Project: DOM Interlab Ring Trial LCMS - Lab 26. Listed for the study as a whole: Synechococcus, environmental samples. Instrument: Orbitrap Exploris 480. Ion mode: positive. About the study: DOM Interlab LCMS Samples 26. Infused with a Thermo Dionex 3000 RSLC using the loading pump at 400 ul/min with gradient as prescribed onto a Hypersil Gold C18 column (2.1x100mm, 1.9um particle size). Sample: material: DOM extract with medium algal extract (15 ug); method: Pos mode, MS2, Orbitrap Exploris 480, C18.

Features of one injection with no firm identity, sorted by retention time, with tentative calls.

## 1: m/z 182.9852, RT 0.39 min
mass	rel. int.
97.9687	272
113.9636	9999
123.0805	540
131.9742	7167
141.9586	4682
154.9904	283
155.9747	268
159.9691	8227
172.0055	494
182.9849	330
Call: Likely inorganic or metal-containing ion.

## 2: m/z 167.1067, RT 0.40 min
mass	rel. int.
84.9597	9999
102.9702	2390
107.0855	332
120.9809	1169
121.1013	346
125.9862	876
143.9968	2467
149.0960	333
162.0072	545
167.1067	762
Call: Best ion formula, uncertain: C10H15O2+. Much of the strong signal is not assigned to this ion.

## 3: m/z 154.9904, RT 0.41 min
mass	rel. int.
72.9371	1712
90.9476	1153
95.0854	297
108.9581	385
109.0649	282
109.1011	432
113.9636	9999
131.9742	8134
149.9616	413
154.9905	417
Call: Likely inorganic or metal-containing ion.

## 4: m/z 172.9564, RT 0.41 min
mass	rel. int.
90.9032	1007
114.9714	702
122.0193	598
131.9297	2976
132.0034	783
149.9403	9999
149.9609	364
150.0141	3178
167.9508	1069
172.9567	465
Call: Likely inorganic or metal-containing ion.

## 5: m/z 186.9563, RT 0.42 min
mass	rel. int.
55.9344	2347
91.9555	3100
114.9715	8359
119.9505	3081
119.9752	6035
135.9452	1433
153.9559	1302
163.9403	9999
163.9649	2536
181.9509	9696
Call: Likely inorganic or metal-containing ion.

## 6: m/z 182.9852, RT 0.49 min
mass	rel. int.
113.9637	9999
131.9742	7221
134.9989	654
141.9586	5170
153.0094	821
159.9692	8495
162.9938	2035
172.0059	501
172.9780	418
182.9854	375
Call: Likely inorganic or metal-containing ion.

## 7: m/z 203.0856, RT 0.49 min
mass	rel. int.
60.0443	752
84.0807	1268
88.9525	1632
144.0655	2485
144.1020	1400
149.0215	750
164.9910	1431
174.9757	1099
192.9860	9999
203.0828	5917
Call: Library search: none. Formula: undetermined. Low-mass fragments fit 144.1020 C7H14NO2+, 84.0807 C5H10N+, 60.0443 C2H6NO+.

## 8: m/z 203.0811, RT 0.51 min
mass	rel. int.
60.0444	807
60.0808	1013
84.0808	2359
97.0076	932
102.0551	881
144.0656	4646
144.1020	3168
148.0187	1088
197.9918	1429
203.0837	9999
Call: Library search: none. Formula: undetermined. Low-mass fragments fit 102.0551 C4H8NO2+, 84.0808 C5H10N+, 60.0808 C3H10N+, 60.0444 C2H6NO+. Commonly read as 84.0808 (lysine or pipecolate immonium), though other structures fit.
